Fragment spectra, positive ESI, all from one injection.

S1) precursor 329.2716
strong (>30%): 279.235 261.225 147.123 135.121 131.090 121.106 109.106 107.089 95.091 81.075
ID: The ion is C19H37O4+. Much of the strong signal is not assigned to this ion. Retention 6.6 min.

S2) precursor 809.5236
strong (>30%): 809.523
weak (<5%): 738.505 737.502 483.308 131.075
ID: Ion formula probably C39H78NaO15+. Another ion of the same compound would help confirm this. Retention 6.6 min.

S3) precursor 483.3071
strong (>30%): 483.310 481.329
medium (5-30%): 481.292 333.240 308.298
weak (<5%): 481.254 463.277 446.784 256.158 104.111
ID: Ion formula probably C28H44NaO5+. Another ion of the same compound would help confirm this. Retention 6.6 min.

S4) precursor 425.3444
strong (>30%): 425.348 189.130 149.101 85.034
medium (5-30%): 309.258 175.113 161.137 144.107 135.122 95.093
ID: Ion formula probably C29H45O2+. Much of the strong signal is not assigned to this ion. Retention 6.7 min.

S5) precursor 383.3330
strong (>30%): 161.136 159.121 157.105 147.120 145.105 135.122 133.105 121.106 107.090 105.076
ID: The ion is C27H43O+. Much of the strong signal is not assigned to this ion. Retention 6.7 min.

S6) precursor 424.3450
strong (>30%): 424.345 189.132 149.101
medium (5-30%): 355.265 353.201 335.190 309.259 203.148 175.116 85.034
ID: Ion formula probably C25H46NO4+. A better scan would help confirm this. Much of the strong signal is not assigned to this ion. Retention 6.7 min.

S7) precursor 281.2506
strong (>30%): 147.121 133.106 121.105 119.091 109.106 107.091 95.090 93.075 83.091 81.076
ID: Ion formula probably C18H33O2+. A better scan would help confirm this. Much of the strong signal is not assigned to this ion. Retention 6.8 min.

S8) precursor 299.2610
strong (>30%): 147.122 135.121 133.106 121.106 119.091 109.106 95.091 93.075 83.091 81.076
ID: The ion is C18H35O3+. A better scan would help confirm this. Much of the strong signal is not assigned to this ion. Retention 6.8 min.

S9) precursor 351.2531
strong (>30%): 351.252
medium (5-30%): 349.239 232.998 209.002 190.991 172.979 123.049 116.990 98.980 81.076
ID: Ion formula probably C19H36NaO4+. Another ion of the same compound would help confirm this. Retention 6.8 min.

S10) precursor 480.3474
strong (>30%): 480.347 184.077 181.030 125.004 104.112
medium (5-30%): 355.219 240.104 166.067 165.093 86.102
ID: Likely formula C24H50NO6P ([M+H]+, ion C24H51NO6P+). Retention 6.9 min.

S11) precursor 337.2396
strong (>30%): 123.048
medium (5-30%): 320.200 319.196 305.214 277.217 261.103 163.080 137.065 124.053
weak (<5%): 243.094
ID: Ion formula probably C20H33O4+. Much of the strong signal is not assigned to this ion. Retention 6.9 min.

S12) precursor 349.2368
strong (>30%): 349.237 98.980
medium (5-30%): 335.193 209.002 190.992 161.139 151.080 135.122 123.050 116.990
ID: Ion formula probably C21H33O4+. A better scan would help confirm this. Much of the strong signal is not assigned to this ion. Retention 6.9 min.

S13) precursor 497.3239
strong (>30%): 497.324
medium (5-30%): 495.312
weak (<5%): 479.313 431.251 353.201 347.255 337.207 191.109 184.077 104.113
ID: Ion formula probably C29H46NaO5+. A better scan would help confirm this. Retention 6.9 min.

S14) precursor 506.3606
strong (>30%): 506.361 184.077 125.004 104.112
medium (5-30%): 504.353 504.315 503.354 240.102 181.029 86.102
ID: Lipid LPC O-18:2 (C26H52NO6P, [M+H]+); chains and positions are not fixed. Retention 7.0 min.

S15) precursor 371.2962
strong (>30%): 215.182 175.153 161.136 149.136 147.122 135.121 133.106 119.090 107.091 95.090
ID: Ion formula probably C25H39O2+. A better scan would help confirm this. Much of the strong signal is not assigned to this ion. Retention 7.0 min.

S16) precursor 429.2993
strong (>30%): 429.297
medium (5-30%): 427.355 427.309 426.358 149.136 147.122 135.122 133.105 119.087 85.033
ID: Ion formula probably C25H42NaO4+. A better scan would help confirm this. Retention 7.0 min.

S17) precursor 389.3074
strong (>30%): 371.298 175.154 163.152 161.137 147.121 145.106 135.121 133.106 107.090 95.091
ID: Likely Methyl Deoxycholate, COC(=O)CCC(C)C1CCC2C3CCC4CC(O)CCC4(C)C3CC(O)C12C or a close isomer (C25H42O4, [M+H-H2O]+). Much of the strong signal is not assigned to this ion. Retention 7.1 min.

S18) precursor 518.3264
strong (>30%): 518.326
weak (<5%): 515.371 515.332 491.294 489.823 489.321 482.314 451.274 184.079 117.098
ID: Ion formula probably C26H49NO7P+. A better scan would help confirm this. Retention 7.1 min.

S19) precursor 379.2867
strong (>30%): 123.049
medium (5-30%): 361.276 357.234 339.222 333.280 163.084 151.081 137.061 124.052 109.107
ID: Ion formula probably C23H39O4+. A better scan would help confirm this. Much of the strong signal is not assigned to this ion. Retention 7.2 min.

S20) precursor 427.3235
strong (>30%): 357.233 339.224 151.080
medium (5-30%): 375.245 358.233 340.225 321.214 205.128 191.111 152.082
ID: Likely formula C28H42O3 ([M+H]+, ion C28H43O3+). Much of the strong signal is not assigned to this ion. Retention 7.2 min.

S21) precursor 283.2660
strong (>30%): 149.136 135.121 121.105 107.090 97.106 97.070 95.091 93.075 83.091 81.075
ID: Ion formula probably C18H35O2+. A better scan would help confirm this. Much of the strong signal is not assigned to this ion. Retention 7.2 min.

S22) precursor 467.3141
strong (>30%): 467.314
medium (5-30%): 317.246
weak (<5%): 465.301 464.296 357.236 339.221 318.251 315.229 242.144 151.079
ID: Ion formula probably C28H44NaO4+. A better scan would help confirm this. Retention 7.3 min.
Peaks:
467.314 = C28H44NaO4+ precursor
317.246 = C19H34NaO2+
315.229 = C19H32NaO2+

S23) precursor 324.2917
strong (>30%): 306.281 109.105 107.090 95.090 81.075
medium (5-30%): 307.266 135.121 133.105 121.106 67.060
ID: Ion formula probably C20H38NO2+. A better scan would help confirm this. Much of the strong signal is not assigned to this ion. Retention 7.3 min.

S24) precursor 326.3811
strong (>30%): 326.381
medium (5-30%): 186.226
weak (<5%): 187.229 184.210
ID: Ion formula probably C22H48N+. A better scan would help confirm this. Retention 7.4 min.

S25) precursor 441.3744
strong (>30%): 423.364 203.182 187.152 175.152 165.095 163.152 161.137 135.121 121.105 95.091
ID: The ion is C30H49O2+. A better scan would help confirm this. Much of the strong signal is not assigned to this ion. Retention 7.6 min.

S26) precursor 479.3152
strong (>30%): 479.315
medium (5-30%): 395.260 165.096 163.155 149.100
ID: Ion formula probably C29H44NaO4+. A better scan would help confirm this. Retention 7.6 min.

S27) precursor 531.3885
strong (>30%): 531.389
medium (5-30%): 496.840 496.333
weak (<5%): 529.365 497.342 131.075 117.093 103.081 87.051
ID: Ion formula probably C27H56NaO8+. Another ion of the same compound would help confirm this. Retention 7.7 min.

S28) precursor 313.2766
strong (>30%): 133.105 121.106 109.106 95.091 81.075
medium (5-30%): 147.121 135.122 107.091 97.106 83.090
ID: Ion formula probably C19H37O3+. A better scan would help confirm this. Much of the strong signal is not assigned to this ion. Retention 7.7 min.

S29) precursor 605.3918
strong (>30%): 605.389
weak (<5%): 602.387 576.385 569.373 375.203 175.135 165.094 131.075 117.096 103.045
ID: Neutral losses: 2 H2O to 569.373. Retention 7.8 min.

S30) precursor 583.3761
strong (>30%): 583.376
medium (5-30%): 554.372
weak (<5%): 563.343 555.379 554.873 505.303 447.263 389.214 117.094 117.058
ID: Neutral losses: CO to 555.379. Retention 7.9 min.

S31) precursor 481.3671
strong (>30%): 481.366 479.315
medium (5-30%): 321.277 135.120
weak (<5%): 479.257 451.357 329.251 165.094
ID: Ion formula probably C30H50NaO3+. Another ion of the same compound would help confirm this. Retention 8.1 min.

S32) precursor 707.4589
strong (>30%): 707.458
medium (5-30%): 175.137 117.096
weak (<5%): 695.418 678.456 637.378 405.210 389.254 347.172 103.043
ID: Ion formula probably C34H68NaO13+. A better scan would help confirm this. Retention 8.2 min.

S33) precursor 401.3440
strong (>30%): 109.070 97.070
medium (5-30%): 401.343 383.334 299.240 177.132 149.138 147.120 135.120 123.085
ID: Likely formula C27H44O2 ([M+H]+, ion C27H45O2+). Much of the strong signal is not assigned to this ion. Retention 8.2 min.

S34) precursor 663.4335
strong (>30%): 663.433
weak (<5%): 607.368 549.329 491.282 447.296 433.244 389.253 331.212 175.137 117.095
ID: Neutral losses: C4H8 to 607.368. Retention 8.2 min.

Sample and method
Organism: Mus musculus
Instrument: impact
Time: day 24 post-infection
Extract: 50% methanol
Health: Chagas disease (infected)
Latitude and longitude as deposited: 32.84 N, 117.26 W
Treatment: Trypanosoma cruzi infection (CL+Luc)
Material: feces
Method: LC-MS C18 positive ESI, maXis Impact
Infection phase: post
Tags: Chagas, fecal, Trypanosoma cruzi
